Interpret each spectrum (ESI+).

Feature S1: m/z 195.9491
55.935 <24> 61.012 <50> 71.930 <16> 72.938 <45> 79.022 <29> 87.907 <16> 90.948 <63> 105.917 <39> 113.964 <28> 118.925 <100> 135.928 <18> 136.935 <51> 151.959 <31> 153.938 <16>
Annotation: Likely inorganic or metal-containing ion. Estimated probability 0.80. It comes off at 2.6 min.

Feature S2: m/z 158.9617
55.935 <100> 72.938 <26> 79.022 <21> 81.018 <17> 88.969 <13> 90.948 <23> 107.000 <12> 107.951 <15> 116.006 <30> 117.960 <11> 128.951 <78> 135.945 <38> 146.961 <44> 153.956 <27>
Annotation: Likely inorganic or metal-containing ion. Estimated probability 0.80. It comes off at 2.6 min.

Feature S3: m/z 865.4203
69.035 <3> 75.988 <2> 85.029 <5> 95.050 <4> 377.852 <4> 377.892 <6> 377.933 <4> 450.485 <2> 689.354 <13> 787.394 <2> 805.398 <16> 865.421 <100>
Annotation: C42H66NaO17+; most likely C42H66O17 as [M+Na]+. No structure assigned. Estimated probability 0.88. It comes off at 2.6 min.
Annotated peaks: m/z 865.421 C42H66NaO17+ precursor; m/z 805.398 C40H62NaO15+; m/z 95.050 C6H7O+; m/z 85.029 C4H5O2+; m/z 69.035 C4H5O+

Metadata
Organism: Marsdenia verrucosa
Acquired on: Q Exactive
Run details: method: Q Exactive, reverse phase C18, ESI positive; extract: ethyl acetate (100%); material: leaves
Dataset: sdiv ecometabolomics toydataset
Tags: ecometabolomics
MassIVE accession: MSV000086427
